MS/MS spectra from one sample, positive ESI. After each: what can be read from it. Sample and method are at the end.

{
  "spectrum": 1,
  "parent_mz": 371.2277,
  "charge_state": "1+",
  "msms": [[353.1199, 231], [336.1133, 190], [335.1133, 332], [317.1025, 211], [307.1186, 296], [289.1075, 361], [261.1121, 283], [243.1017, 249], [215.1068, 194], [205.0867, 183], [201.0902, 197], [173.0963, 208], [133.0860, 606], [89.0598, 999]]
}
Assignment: [M+H]+ of C16H34O9; probably Octaethylene glycol, OCCOCCOCCOCCOCCOCCOCCOCCO or a near isomer. Much of the strong signal is not assigned to this ion. tR 3.6 min.

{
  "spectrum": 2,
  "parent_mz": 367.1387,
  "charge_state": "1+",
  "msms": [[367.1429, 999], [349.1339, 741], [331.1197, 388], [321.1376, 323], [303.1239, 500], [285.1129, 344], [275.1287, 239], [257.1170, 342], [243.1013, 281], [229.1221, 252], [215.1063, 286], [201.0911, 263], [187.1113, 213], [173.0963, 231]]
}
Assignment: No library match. No formula scored well. Neutral losses: CH2O2 + H2O to 303.1239. tR 3.7 min.

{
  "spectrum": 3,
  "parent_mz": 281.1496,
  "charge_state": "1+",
  "msms": [[281.1501, 999, "precursor"], [264.1234, 95, "C14H18NO4+ (loss of NH3)"], [263.1382, 133], [253.1551, 74, "C13H21N2O3+ (loss of CO)"], [249.1241, 68, "C13H17N2O3+ (loss of CH4O)"], [236.1286, 83, "C13H18NO3+ (loss of CH3NO)"], [235.0943, 63], [217.0856, 68, "C13H13O3+ (loss of CH8N2O)"], [208.1331, 73, "C12H18NO2+ (loss of C2H3NO2)"], [189.0907, 71, "C12H13O2+ (loss of C2H8N2O2)"], [175.1121, 55, "C12H15O+"], [124.0758, 122, "C7H10NO+"], [96.0807, 57, "C6H10N+"], [87.0443, 61, "C4H7O2+"]]
}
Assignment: Ion formula C14H21N2O4+; adduct and structure open. tR 3.7 min.

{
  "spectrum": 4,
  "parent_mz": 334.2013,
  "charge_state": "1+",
  "msms": [[334.2017, 999, "precursor"], [316.1917, 12, "C19H26NO3+ (loss of H2O)"], [316.1581, 13], [316.1256, 57], [299.1110, 23], [290.2112, 11, "C18H28NO2+ (loss of CO2)"], [288.1280, 15], [271.1174, 20], [253.1068, 18], [176.1436, 30, "C12H18N+"], [162.0547, 18, "C9H8NO2+"], [151.0755, 12, "C9H11O2+"], [122.0600, 125, "C7H8NO+"], [94.0652, 21, "C6H8N+"]]
}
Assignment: Tentative composition C19H28NO4+. tR 3.7 min.

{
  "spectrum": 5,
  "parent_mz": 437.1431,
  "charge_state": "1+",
  "msms": [[437.1448, 999, "precursor"], [419.1818, 155], [419.1359, 456], [401.1196, 245], [391.1383, 177, "C20H23O8+ (loss of CH2O2)"], [373.1278, 242, "C20H21O7+ (loss of CH2O2 + H2O)"], [359.1154, 139], [355.1181, 187, "C20H19O6+ (loss of CH6O4)"], [345.1331, 180, "C19H21O6+ (loss of C2H4O4)"], [327.1241, 205, "C19H19O5+"], [313.1080, 133, "C18H17O5+"], [285.1129, 135, "C17H17O4+"], [239.1067, 134, "C16H15O2+"], [109.0650, 132, "C7H9O+"]]
}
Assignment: Tentative composition C21H25O10+. A better scan would help confirm this. tR 3.7 min.

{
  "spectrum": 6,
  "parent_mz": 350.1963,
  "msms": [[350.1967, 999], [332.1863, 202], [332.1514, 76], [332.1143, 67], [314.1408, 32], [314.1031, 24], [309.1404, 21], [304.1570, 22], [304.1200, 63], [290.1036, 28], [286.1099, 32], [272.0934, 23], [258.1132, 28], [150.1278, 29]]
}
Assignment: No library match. No formula scored well. Neutral losses: H2O to 332.1863. Low-mass fragments fit 150.1278 C10H16N+. tR 3.7 min.

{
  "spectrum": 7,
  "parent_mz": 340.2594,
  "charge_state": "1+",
  "msms": [[340.2584, 824, "precursor"], [323.1141, 81], [322.2491, 999, "C18H32N3O2+ (loss of H2O)"], [322.1299, 183], [305.1027, 63], [304.1200, 71], [294.1349, 65], [277.1081, 54], [276.1245, 84], [227.1756, 212, "C12H23N2O2+"], [209.1650, 490, "C12H21N2O+"], [114.0914, 232, "C6H12NO+"], [113.1074, 103, "C6H13N2+"], [96.0808, 223, "C6H10N+"]]
}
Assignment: [M+H]+ of C18H33N3O3; best candidate, uncertain: O=C1CCCCCNC(=O)CCCCCNC(=O)CCCCCN1. Likely class: Lactams. tR 3.8 min.
Structure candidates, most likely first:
  O=C1CCCCCNC(=O)CCCCCNC(=O)CCCCCN1 as [M+H]+: 0.67
  6-[6-(6-aminohexanoylamino)hexanoylamino]hexanoic acid, NCCCCCC(=O)NCCCCCC(=O)NCCCCCC(=O)O as [M+H-H2O]+: 0.03
  something else: 0.30

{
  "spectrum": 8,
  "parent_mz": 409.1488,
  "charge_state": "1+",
  "msms": [[409.1521, 999, "precursor"], [391.1440, 662], [391.1019, 190], [373.1299, 379, "C20H21O7+ (loss of 2 H2O)"], [363.1504, 226], [345.1348, 396, "C19H21O6+ (loss of CH2O2 + H2O)"], [345.0974, 187, "C18H17O7+ (loss of C2H8O2)"], [327.1245, 329], [299.1285, 310, "C18H19O4+"], [285.1128, 183, "C17H17O4+"], [271.1333, 223, "C17H19O3+"], [257.1177, 182, "C16H17O3+"], [253.1237, 191], [215.1071, 182, "C14H15O2+"]]
}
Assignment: Ion formula C20H25O9+; adduct and structure open. tR 3.8 min.

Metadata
Source given for the study: environmental samples
Mass spectrometer: Q Exactive
Preparation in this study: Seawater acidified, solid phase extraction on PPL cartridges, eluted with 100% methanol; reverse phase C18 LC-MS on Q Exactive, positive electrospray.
Extract: solid phase extraction (PPL), methanol
Method: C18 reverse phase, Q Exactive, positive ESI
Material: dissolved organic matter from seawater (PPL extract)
Study: Lab ETNP 2017 and 2018
Keywords: DOM, marine metabolomes
